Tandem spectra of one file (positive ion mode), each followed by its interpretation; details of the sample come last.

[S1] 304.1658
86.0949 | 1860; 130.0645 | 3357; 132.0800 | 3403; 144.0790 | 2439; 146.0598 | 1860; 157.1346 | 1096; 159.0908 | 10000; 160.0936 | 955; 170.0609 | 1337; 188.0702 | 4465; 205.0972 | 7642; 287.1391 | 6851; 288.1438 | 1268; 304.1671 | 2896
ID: Neutral losses: NH3 to 287.1391. Assigned ions: 287.1391 C16H19N2O3+, 205.0972 C11H13N2O2+, 188.0702 C11H10NO2+, 159.0908 C10H11N2+, 132.0800 C9H10N+, 130.0645 C9H8N+. [M+H]+ of C16H21N3O3; a weak lead is tryptophylvaline, CC(C)C(NC(=O)C(N)Cc1c[nH]c2ccccc12)C(=O)O or something close to it. Class: Carboxylic acids and derivatives. Elutes at 121 s.
Possible structures for C16H21N3O3 [M+H]+ (probability): tryptophylvaline, CC(C)C(NC(=O)C(N)Cc1c[nH]c2ccccc12)C(=O)O: 56%; Val-trp, CC(C)C(N)C(=O)NC(Cc1c[nH]c2ccccc12)C(=O)O: 11%; none of these: 33%

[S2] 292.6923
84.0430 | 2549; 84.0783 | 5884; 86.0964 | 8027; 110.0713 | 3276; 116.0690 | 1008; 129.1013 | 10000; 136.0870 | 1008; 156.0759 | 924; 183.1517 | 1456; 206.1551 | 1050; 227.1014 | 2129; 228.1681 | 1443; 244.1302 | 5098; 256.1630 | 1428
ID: By mass alone: 86.0964 C5H12N+. Commonly read as 86.0964 (leucine or isoleucine immonium), though other structures fit. Elutes at 121 s.

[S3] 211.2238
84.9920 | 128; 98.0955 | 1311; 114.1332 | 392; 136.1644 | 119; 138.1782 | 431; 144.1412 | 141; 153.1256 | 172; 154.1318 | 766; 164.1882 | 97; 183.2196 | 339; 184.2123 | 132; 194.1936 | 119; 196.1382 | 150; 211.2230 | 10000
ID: Neutral losses: HCN to 184.2123. Elutes at 191 s.

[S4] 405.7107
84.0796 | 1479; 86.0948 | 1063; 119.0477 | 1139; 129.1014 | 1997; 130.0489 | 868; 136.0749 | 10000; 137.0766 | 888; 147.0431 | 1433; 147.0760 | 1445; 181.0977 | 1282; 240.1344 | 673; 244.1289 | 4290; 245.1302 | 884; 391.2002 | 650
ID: By mass alone: 86.0948 C5H12N+, 84.0796 C5H10N+. Elutes at 123 s.

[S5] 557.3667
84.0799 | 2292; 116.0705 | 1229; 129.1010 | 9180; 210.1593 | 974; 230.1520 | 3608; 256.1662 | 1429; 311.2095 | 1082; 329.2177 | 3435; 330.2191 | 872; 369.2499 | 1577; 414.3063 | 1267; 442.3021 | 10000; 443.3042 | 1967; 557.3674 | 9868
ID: [M+H]+ of C26H48N6O7; a weak lead is CCC(C)C(NC(=O)C(NC(=O)C(CCCCN)NC(=O)C(N)C(C)O)C(C)C)C(=O)N1CCCC1C(=O)O or something close to it. Elutes at 119 s.
Possible structures for C26H48N6O7 [M+H]+ (probability): CCC(C)C(NC(=O)C(NC(=O)C(CCCCN)NC(=O)C(N)C(C)O)C(C)C)C(=O)N1CCCC1C(=O)O: 16%; none of these: 84%

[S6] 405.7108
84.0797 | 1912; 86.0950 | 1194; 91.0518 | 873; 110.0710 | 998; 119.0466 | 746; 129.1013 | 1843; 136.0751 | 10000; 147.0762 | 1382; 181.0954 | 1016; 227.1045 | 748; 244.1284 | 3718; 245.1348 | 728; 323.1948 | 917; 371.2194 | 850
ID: By mass alone: 86.0950 C5H12N+, 84.0797 C5H10N+. Commonly read as 84.0797 (lysine or pipecolate immonium), though other structures fit. Elutes at 121 s.

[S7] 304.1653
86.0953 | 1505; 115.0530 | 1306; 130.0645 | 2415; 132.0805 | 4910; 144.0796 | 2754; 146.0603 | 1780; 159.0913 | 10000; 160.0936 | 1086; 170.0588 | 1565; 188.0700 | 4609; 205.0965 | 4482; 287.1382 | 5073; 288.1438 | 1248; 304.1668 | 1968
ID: Neutral losses: NH3 to 287.1382. Peaks explained: 287.1382 C16H19N2O3+, 159.0913 C10H11N2+. [M+H]+ of C16H21N3O3; a weak lead is tryptophylvaline, CC(C)C(NC(=O)C(N)Cc1c[nH]c2ccccc12)C(=O)O or something close to it. Class: Carboxylic acids and derivatives. Elutes at 122 s.
Possible structures for C16H21N3O3 [M+H]+ (probability): tryptophylvaline, CC(C)C(NC(=O)C(N)Cc1c[nH]c2ccccc12)C(=O)O: 56%; Val-trp, CC(C)C(N)C(=O)NC(Cc1c[nH]c2ccccc12)C(=O)O: 11%; none of these: 33%

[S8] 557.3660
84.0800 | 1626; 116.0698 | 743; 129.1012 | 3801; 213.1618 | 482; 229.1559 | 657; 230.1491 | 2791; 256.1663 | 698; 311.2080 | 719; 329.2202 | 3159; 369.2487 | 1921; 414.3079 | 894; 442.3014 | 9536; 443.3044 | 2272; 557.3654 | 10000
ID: [M+H]+ of C26H48N6O7; a weak lead is CCC(C)C(NC(=O)C(NC(=O)C(CCCCN)NC(=O)C(N)C(C)O)C(C)C)C(=O)N1CCCC1C(=O)O or something close to it. Elutes at 120 s.
Possible structures for C26H48N6O7 [M+H]+ (probability): CCC(C)C(NC(=O)C(NC(=O)C(CCCCN)NC(=O)C(N)C(C)O)C(C)C)C(=O)N1CCCC1C(=O)O: 16%; none of these: 84%

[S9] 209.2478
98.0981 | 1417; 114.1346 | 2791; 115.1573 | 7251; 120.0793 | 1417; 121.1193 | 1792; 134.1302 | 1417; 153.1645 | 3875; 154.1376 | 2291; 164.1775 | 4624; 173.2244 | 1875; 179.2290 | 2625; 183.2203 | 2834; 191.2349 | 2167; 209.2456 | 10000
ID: Not annotated. Elutes at 186 s.

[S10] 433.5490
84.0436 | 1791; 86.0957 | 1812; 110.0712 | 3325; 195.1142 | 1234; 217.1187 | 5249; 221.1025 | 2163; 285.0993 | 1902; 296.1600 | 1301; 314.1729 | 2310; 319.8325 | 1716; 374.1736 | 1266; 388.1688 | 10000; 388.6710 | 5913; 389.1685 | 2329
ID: By mass alone: 86.0957 C5H12N+. Commonly read as 86.0957 (leucine or isoleucine immonium), though other structures fit. Elutes at 121 s.

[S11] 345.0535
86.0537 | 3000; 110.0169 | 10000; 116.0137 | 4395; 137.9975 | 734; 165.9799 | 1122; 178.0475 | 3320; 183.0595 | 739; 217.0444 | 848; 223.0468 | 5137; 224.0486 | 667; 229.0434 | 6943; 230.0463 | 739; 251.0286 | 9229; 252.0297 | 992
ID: Candidate ion formulas, none certain: C16H13N2O5S+, score 0.53. The first would be C16H12N2O5S as [M+H]+. Assuming C16H13N2O5S+: peaks explained: 229.0434 C12H9N2OS+, 178.0475 C9H8NO3+, 165.9799 C3H4NO5S+. Elutes at 155 s.

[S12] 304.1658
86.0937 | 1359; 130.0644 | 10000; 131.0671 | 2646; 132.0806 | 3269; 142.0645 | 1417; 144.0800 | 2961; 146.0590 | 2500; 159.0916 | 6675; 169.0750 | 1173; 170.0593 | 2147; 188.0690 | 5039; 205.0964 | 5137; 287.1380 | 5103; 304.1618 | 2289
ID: Neutral losses: NH3 to 287.1380. Main product ions: 205.0964 C11H13N2O2+, 159.0916 C10H11N2+, 130.0644 C9H8N+. [M+H]+ of C16H21N3O3; probably Val-trp, CC(C)C(N)C(=O)NC(Cc1c[nH]c2ccccc12)C(=O)O or a near isomer. Class: Carboxylic acids and derivatives. Elutes at 119 s.
Possible structures for C16H21N3O3 [M+H]+ (probability): Val-trp, CC(C)C(N)C(=O)NC(Cc1c[nH]c2ccccc12)C(=O)O: 18%; tryptophylvaline, CC(C)C(NC(=O)C(N)Cc1c[nH]c2ccccc12)C(=O)O: 12%; 2-(2-aminopentanoylamino)-3-(1H-indol-3-yl)propanoic acid, CCCC(N)C(=O)NC(Cc1c[nH]c2ccccc12)C(=O)O: 3%; none of these: 67%

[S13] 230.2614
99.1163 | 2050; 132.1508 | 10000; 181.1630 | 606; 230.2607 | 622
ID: By mass alone: 132.1508 C6H18N3+. Elutes at 192 s.

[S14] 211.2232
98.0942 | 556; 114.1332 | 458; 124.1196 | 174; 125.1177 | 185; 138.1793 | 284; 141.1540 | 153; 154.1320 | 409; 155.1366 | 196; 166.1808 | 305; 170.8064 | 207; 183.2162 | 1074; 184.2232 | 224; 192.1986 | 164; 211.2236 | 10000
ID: No annotation. Elutes at 192 s.

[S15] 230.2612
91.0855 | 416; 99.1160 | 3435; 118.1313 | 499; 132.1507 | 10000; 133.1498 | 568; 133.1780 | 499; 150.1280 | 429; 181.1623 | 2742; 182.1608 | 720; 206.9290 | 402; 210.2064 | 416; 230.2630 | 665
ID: By mass alone: 132.1507 C6H18N3+. Elutes at 193 s.

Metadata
Organism: Escherichia coli
Instrument: maXis 4G
Sample: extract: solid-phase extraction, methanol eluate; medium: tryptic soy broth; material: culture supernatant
Data set: AMG Bloom Attack
